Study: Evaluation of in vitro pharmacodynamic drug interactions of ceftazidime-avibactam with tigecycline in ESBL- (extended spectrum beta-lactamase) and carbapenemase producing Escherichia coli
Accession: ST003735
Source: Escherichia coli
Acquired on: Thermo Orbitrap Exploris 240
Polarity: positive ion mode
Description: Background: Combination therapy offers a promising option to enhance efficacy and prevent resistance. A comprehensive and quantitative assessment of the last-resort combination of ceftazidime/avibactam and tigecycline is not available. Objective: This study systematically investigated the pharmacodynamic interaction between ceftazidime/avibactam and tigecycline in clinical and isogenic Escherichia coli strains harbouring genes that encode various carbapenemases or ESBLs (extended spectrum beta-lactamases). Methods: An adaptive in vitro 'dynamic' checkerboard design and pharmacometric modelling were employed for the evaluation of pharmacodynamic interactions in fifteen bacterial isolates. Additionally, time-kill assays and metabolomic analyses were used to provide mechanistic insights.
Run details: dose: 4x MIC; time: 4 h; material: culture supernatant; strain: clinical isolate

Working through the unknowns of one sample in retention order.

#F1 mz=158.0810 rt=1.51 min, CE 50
41.038 : 125 "C3H5+"; 44.049 : 377 "C2H6N+"
55.054 : 57 "C4H7+"; 56.049 : 999 "C3H6N+"
69.070 : 383 "C5H9+ loss of C2H3NO3"; 70.065 : 192 "C4H8N+ loss of C3H4O3"
86.096 : 360 "C5H12N+ loss of C2O3"; 102.055 : 171 "C4H8NO2+ loss of C3H4O"
112.112 : 725; 128.071 : 49 "C6H10NO2+ loss of CH2O"
ID: Ion C7H12NO3+, likely [M+H]+ of C7H11NO3; structure open. Estimated probability 0.73. The spectrum may be mixed.

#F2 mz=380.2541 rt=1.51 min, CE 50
70.065 : 321 "C4H8N+"; 72.081 : 330 "C4H10N+"
150.092 : 999 "C9H12NO+"; 167.119 : 463
221.165 : 707 "C13H21N2O+"; 235.181 : 543 "C14H23N2O+"
ID: Tentative composition C20H34N3O4+. Estimated probability 0.68. The spectrum may be mixed.

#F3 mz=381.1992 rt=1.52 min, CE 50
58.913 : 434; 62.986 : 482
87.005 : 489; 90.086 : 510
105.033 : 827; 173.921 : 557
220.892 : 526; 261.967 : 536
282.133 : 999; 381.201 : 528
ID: Composition C17H30N2NaO6+; not identified further. This scan alone may not settle the call. Some main peaks are unassigned, so the spectrum may be mixed.

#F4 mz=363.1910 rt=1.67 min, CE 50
70.065 : 400 "C4H8N+"; 86.096 : 428 "C5H12N+"
91.054 : 374 "C7H7+"; 105.070 : 495 "C8H9+"
120.081 : 770 "C8H10N+"; 154.065 : 303 "C11H8N+"
170.118 : 318 "C9H16NO2+"; 172.076 : 387 "C11H10NO+"
186.091 : 887 "C12H12NO+"; 188.143 : 999 "C13H18N+"
ID: Tentative composition C19H27N2O5+. Estimated probability 0.82.

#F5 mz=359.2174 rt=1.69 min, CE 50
69.033 : 85 "C4H5O+"; 69.070 : 78 "C5H9+"
70.065 : 407 "C4H8N+"; 72.081 : 165 "C4H10N+"
86.096 : 999 "C5H12N+"; 87.100 : 312
126.055 : 123 "C6H8NO2+"; 138.091 : 225 "C8H12NO+"
158.060 : 101 "C10H8NO+"; 200.092 : 930 "C9H14NO4+"
ID: Ion C17H31N2O6+, likely [M+H]+ of C17H30N2O6; structure open. This scan alone may not settle the call. Estimated probability 0.91. The spectrum may be mixed.

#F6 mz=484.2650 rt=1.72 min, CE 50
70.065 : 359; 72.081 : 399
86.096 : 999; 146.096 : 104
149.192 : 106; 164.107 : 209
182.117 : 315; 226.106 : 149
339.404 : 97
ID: Fragments with one fitting formula: 164.107 C10H14NO+, 146.096 C10H12N+, 86.096 C5H12N+, 72.081 C4H10N+, 70.065 C4H8N+. Candidate ion formulas, none certain: C23H38N3O8+ (78% of fragment height).

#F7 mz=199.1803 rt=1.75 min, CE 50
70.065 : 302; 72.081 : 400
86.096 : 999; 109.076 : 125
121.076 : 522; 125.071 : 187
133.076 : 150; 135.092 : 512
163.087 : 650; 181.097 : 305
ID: Ion C11H23N2O+, likely [M+H]+ of C11H22N2O; structure open. Some main peaks are unassigned, so the spectrum may be mixed. The spectrum may be mixed.

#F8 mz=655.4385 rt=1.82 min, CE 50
70.065 : 999 "C4H8N+"; 72.081 : 98 "C4H10N+"
86.097 : 114 "C5H12N+"; 169.134 : 161 "C9H17N2O+"
183.151 : 126
ID: Tentative composition C32H59N6O8+. Estimated probability 0.76.

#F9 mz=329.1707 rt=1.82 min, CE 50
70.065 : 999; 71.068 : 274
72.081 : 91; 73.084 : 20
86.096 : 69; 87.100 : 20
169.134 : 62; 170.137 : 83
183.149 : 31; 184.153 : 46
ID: Candidate ion formulas, none certain: C15H25N2O6+ (60% of fragment height). Top candidate: [M+H]+ of C15H24N2O6. Assuming C15H25N2O6+: main product ions: 169.134 C9H17N2O+, 86.096 C5H12N+, 72.081 C4H10N+, 70.065 C4H8N+. The spectrum may be mixed.

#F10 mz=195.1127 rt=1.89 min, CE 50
70.065 : 607 "C4H8N+"; 98.060 : 175 "C5H8NO+ loss of C5H7NO"
125.071 : 999 "C6H9N2O+ loss of C4H6O"; 142.880 : 10
153.065 : 58 "C7H9N2O2+ loss of C3H6"; 177.102 : 21
195.112 : 163 "precursor"
ID: Ion C10H15N2O2+, likely [M+H]+ of C10H14N2O2; structure open. Estimated probability 0.76. The spectrum may be mixed.
Structure candidates for C10H14N2O2 [M+H]+, most likely first: 47% O=C1C2CCCN2C(=O)C2CCCN12; 15% C=CCC1NC(=O)C2CCCN2C1=O; 6% 3,6-bis(prop-2-enyl)piperazine-2,5-dione, C=CCC1NC(=O)C(CC=C)NC1=O; 32% something else

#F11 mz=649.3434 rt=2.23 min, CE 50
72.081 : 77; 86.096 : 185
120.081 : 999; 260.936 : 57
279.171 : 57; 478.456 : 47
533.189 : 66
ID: Fragments with one fitting formula: 120.081 C8H10N+, 86.096 C5H12N+, 72.081 C4H10N+.

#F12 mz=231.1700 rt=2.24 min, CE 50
55.054 : 133 "C4H7+"; 69.070 : 68 "C5H9+"
72.081 : 999 "C4H10N+"; 78.093 : 10
86.096 : 912 "C5H12N+"; 118.086 : 18
132.102 : 22; 138.815 : 11
ID: Tentatively ValylIsoleucine, CCC(C)C(NC(=O)C(N)C(C)C)C(=O)O or a related isomer (C11H22N2O3, [M+H]+). Class: Carboxylic acids and derivatives. Estimated probability 0.55.

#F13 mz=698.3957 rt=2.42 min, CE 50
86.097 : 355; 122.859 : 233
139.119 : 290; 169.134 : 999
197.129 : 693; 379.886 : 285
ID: Fragments with one fitting formula: 169.134 C9H17N2O+, 86.097 C5H12N+.

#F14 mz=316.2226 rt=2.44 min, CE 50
55.054 : 73 "C4H7+"; 70.065 : 12
72.081 : 999 "C4H10N+"; 86.096 : 58 "C5H12N+"
118.087 : 11; 171.149 : 144 "C9H19N2O+"
199.144 : 17; 217.155 : 21
ID: Likely CC(C)C(N)C(=O)NC(C(=O)NC(C(=O)O)C(C)C)C(C)C or a close isomer (C15H29N3O4, [M+H]+). Class: Polypeptides. Estimated probability 0.77.
Structure candidates for C15H29N3O4 [M+H]+, most likely first: 77% CC(C)C(N)C(=O)NC(C(=O)NC(C(=O)O)C(C)C)C(C)C; 23% something else

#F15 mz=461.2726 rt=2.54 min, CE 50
70.065 : 840 "C4H8N+"; 72.081 : 68 "C4H10N+"
86.097 : 114 "C5H12N+"; 120.016 : 73
138.053 : 254 "C5H9NNaO2+"; 154.085 : 67 "C6H13NNaO2+"
235.106 : 156 "C10H16N2NaO3+"; 251.136 : 288 "C11H20N2NaO3+"
348.189 : 755 "C16H27N3NaO4+"; 461.274 : 999 "precursor"
ID: Ion C22H38N4NaO5+, likely [M+Na]+ of C22H38N4O5; structure open. Estimated probability 0.85.
Structure candidates for C22H38N4O5 [M+Na]+, most likely first: 5% CC(C)CC(N)C(=O)N1CCCC1C(=O)N1CCCC1C(=O)NC(CC(C)C)C(=O)O; 4% CCC(C)C(N)C(=O)N1CCCC1C(=O)N1CCCC1C(=O)NC(C(=O)O)C(C)CC (in silico); 4% CCC(C)C(N)C(=O)N1CCCC1C(=O)N1CCCC1C(=O)NC(CC(C)C)C(=O)O (in silico); 87% something else

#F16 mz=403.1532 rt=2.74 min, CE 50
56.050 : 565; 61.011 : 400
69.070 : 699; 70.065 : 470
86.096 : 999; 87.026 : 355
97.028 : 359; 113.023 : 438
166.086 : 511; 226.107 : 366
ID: Candidate ion formulas, none certain: C17H27N2O7S+ (82% of fragment height). Assuming C17H27N2O7S+: assigned ions: 226.107 C11H16NO4+, 166.086 C9H12NO2+, 113.023 C5H5O3+, 97.028 C5H5O2+, 87.026 C4H7S+, 86.096 C5H12N+, 70.065 C4H8N+, 69.070 C5H9+, 61.011 C2H5S+, 56.050 C3H6N+.

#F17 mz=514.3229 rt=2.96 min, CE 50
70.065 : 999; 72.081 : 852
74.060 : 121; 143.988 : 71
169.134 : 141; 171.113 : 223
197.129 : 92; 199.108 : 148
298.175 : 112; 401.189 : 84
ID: Fragments with one fitting formula: 171.113 C8H15N2O2+, 169.134 C9H17N2O+, 74.060 C3H8NO+, 72.081 C4H10N+, 70.065 C4H8N+.

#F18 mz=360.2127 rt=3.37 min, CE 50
70.065 : 999 "C4H8N+"; 72.081 : 51 "C4H10N+"
84.044 : 21; 86.096 : 105 "C5H12N+"
97.028 : 37; 98.060 : 40
120.080 : 45 "C8H10N+"; 126.055 : 23
166.086 : 34; 263.139 : 152 "C14H19N2O3+ loss of C2H11NO3"
ID: Ion C16H30N3O6+, likely [M+H]+ of C16H29N3O6; structure open. Estimated probability 0.90. The spectrum may be mixed.

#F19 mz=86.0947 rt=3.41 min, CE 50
41.039 : 300 "C3H5+ loss of C2H7N"; 42.034 : 52 "C2H4N+ loss of C3H8"
43.054 : 310 "C3H7+ loss of C2H5N"; 44.049 : 999 "C2H6N+ loss of C3H6"
57.057 : 54; 58.065 : 19
69.070 : 248 "C5H9+ loss of NH3"; 86.096 : 865 "precursor"
ID: Ion C5H12N+, likely [M+H]+ of C5H11N; structure open. Estimated probability 0.83.
Structure candidates for C5H11N [M+H]+, most likely first: 11% Piperidine, C1CCNCC1; 89% something else

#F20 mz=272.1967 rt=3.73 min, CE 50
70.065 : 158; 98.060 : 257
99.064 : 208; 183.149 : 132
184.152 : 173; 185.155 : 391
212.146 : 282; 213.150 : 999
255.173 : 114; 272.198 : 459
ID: Composition C13H26N3O3+; not identified further. Another ion of the same compound would help confirm this.

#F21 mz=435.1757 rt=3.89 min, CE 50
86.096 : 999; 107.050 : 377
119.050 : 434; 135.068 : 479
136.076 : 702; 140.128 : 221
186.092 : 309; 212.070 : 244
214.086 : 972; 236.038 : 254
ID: Fragments with one fitting formula: 136.076 C8H10NO+, 107.050 C7H7O+, 86.096 C5H12N+.

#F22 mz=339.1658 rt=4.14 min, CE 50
56.049 : 151 "C3H6N+"; 69.070 : 442 "C5H9+"
83.061 : 141 "C4H7N2+"; 95.060 : 935 "C5H7N2+"
110.071 : 999 "C5H8N3+"; 112.112 : 812 "C7H14N+"
136.087 : 212 "C7H10N3+"; 138.102 : 654 "C7H12N3+"
156.077 : 257 "C6H10N3O2+"; 182.092 : 248 "C8H12N3O2+"
ID: Tentative composition C15H23N4O5+. Class: Carboxylic acids and derivatives. Estimated probability 0.73.

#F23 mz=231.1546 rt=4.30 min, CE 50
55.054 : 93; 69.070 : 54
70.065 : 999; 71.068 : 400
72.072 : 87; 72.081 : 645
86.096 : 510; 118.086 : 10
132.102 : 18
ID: No confident match or formula. The spectrum may be mixed.

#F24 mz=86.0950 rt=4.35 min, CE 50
41.038 : 256 "C3H5+ loss of C2H7N"; 42.034 : 72 "C2H4N+ loss of C3H8"
43.054 : 360 "C3H7+ loss of C2H5N"; 44.049 : 999 "C2H6N+ loss of C3H6"
57.057 : 14; 69.070 : 84 "C5H9+ loss of NH3"
86.096 : 559 "precursor"
ID: Ion C5H12N+, likely [M+H]+ of C5H11N; structure open. Estimated probability 0.83.
Structure candidates for C5H11N [M+H]+, most likely first: 11% Piperidine, C1CCNCC1; 89% something else

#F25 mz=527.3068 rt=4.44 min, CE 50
70.065 : 999 "C4H8N+"; 73.875 : 291
246.779 : 265; 353.196 : 336 "C19H29O6+"
357.344 : 353; 416.783 : 294
ID: Tentative composition C25H43N4O8+. This scan alone may not settle the call. Estimated probability 0.80.

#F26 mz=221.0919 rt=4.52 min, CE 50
52.906 : 59; 82.053 : 96
83.060 : 59 "C4H7N2+"; 108.056 : 51
130.065 : 618 "C9H8N+ loss of C2H5NO3"; 132.044 : 654 "C8H6NO+ loss of C3H7NO2"
157.076 : 313 "C10H9N2+ loss of CH2O2 + H2O"; 158.060 : 999 "C10H8NO+ loss of CH5NO2"
175.086 : 712 "C10H11N2O+ loss of CH2O2"; 221.092 : 55 "precursor"
ID: Tentatively Oxindolylalanine, NC(CC1C(=O)Nc2ccccc21)C(=O)O (C11H12N2O3, [M+H]+). Estimated probability 0.57.
Structure candidates for C11H12N2O3 [M+H]+, most likely first: 57% Oxindolylalanine, NC(CC1C(=O)Nc2ccccc21)C(=O)O; 6% O=C(O)C1CC2c3ccccc3NOC2N1; 5% O=C(O)C1CC2(O)c3ccccc3NC2N1; 32% something else

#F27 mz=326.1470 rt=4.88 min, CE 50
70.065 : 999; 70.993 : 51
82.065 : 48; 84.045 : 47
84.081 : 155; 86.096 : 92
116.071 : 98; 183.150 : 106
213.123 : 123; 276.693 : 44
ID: Fragments with one fitting formula: 116.071 C5H10NO2+, 86.096 C5H12N+, 84.081 C5H10N+, 70.065 C4H8N+.

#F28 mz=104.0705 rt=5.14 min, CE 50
45.033 : 211 "C2H5O+ loss of C2H5NO"; 56.049 : 999 "C3H6N+ loss of CH4O2"
58.065 : 94 "C3H8N+ loss of CH2O2"; 60.081 : 376 "C3H10N+ loss of CO2"
61.011 : 874; 69.033 : 126 "C4H5O+ loss of H2O + NH3"
74.060 : 82 "C3H8NO+ loss of CH2O"; 86.060 : 73 "C4H8NO+ loss of H2O"
87.044 : 164 "C4H7O2+ loss of NH3"; 104.071 : 72 "precursor"
ID: Ion C4H10NO2+, likely [M+H]+ of C4H9NO2; structure open. Estimated probability 0.84.
Structure candidates for C4H9NO2 [M+H]+, most likely first: 11% (3-aminooxetan-3-yl)methanol, NC1(CO)COC1; 89% something else

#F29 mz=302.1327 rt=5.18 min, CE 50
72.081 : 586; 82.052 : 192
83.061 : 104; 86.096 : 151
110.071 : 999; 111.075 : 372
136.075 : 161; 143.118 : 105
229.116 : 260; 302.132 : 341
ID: Ion C15H17N4O3+, likely [M+H]+ of C15H16N4O3; structure open. Class: Carboxylic acids and derivatives. What was isolated is the M+1 isotope of that ion. Estimated probability 0.86. The spectrum may be mixed.

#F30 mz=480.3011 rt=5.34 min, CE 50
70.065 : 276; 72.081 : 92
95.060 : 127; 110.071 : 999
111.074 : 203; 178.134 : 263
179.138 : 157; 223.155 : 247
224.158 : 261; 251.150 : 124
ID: Composition C23H39N6O5+; not identified further. Class: Polypeptides. What was isolated is the M+1 isotope of that ion. Estimated probability 0.98.

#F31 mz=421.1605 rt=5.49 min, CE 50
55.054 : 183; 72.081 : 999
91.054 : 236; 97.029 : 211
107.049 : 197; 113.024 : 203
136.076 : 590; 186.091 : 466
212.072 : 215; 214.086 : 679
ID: Fragments with one fitting formula: 136.076 C8H10NO+, 113.024 C5H5O3+, 107.049 C7H7O+, 97.029 C5H5O2+, 91.054 C7H7+, 72.081 C4H10N+, 55.054 C4H7+.

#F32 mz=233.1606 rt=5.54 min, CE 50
58.065 : 61 "C3H8N+"; 59.073 : 49
70.065 : 99 "C4H8N+"; 82.053 : 73
110.071 : 329 "C5H8N3+"; 118.086 : 999 "C5H12NO2+"
120.081 : 50 "C8H10N+"; 130.065 : 46
136.075 : 36; 162.103 : 48 "C9H12N3+ loss of H9NO3"
ID: Composition C9H21N4O3+; not identified further. This scan alone may not settle the call. Estimated probability 0.91.

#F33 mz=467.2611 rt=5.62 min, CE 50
70.065 : 999 "C4H8N+"; 72.081 : 210 "C4H10N+"
97.028 : 150 "C5H5O2+"; 120.081 : 130 "C8H10N+"
139.123 : 176 "C8H15N2+"; 166.086 : 494 "C9H12NO2+"
167.118 : 259 "C9H15N2O+"; 175.119 : 213 "C6H15N4O2+"
369.223 : 456 "C16H29N6O4+ loss of C5H6O2"; 467.261 : 161 "precursor"
ID: Tentative composition C21H35N6O6+. Estimated probability 0.69.

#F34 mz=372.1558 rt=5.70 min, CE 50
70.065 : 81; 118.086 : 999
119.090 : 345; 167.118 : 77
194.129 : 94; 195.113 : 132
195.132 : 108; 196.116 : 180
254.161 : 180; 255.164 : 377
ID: Fragments with one fitting formula: 167.118 C9H15N2O+, 118.086 C5H12NO2+, 70.065 C4H8N+. The spectrum may be mixed.
